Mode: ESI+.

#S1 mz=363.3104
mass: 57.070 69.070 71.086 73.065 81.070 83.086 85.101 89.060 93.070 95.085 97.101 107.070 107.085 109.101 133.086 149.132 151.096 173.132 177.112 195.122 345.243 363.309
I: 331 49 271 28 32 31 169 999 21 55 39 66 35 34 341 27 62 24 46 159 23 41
ion: [C4H9+] [C5H9+] [C5H11+] - - - [C6H13+] - - [C7H11+] - [C4H11O3+] - - - - [C6H15O4+] - - [C8H19O5+] - [C20H43O5+ (precursor)]
Annotation: [M+H]+ of C20H42O5; a weak lead is 3,6,9,12-Tetraoxatetracosan-1-ol, CCCCCCCCCCCCOCCOCCOCCOCCO or something close to it. RT 5.2 min.
Structure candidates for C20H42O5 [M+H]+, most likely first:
  3,6,9,12-Tetraoxatetracosan-1-ol, CCCCCCCCCCCCOCCOCCOCCOCCO: 64%
  2-[2-[2-[2-(3-methylundecoxy)ethoxy]ethoxy]ethoxy]ethanol, CCCCCCCCC(C)CCOCCOCCOCCOCCO: 4%
  2-[2-[2-[2-(5-methylundecoxy)ethoxy]ethoxy]ethoxy]ethanol, CCCCCCC(C)CCCCOCCOCCOCCOCCO: 3%
  none of these: 29%

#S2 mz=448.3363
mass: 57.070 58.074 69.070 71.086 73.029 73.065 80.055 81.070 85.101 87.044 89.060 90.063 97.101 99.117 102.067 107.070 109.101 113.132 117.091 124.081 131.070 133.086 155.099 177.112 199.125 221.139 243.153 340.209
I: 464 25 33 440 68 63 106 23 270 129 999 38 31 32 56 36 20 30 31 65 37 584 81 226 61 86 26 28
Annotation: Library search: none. Formula: undetermined. Small ions: 133.086 C6H13O3+, 89.060 C4H9O2+, 87.044 C4H7O2+, 85.101 C6H13+, 73.065 C4H9O+, 73.029 C3H5O2+, 71.086 C5H11+. RT 5.9 min.

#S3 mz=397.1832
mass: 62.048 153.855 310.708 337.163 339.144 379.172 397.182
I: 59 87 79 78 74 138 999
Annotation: Tentative composition C18H30NaO8+. A better scan would help confirm this. RT 2.2 min.

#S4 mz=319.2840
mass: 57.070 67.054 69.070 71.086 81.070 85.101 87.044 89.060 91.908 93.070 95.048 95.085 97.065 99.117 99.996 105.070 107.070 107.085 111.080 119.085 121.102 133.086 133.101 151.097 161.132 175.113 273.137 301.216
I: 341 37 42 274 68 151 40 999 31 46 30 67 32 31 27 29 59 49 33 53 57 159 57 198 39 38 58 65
ion: [C4H9+] - [C5H9+] [C5H11+] [C6H9+] [C6H13+] - - - [C7H9+] - [C7H11+] - - - - [C4H11O3+] [C8H11+] - [C9H11+] [C9H13+] - [C10H13+] [C6H15O4+] - - - -
Annotation: [M+H]+ of C18H38O4; probably Triethylene Glycol Monododecyl Ether, CCCCCCCCCCCCOCCOCCOCCO or a near isomer. RT 5.2 min.
Structure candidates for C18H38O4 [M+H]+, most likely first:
  Triethylene Glycol Monododecyl Ether, CCCCCCCCCCCCOCCOCCOCCO: 75%
  none of these: 25%

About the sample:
Species: Homo sapiens
MS platform: Q Exactive
Run details: method: C18 reverse phase, positive ESI, Q Exactive; extract: ethanol-water (1:1); clinical group: Staphylococcus aureus device infection; time: day 4; treatment: bacteriophage therapy with antibiotics; material: skin swab
Data set: Bacteriophage
Tags: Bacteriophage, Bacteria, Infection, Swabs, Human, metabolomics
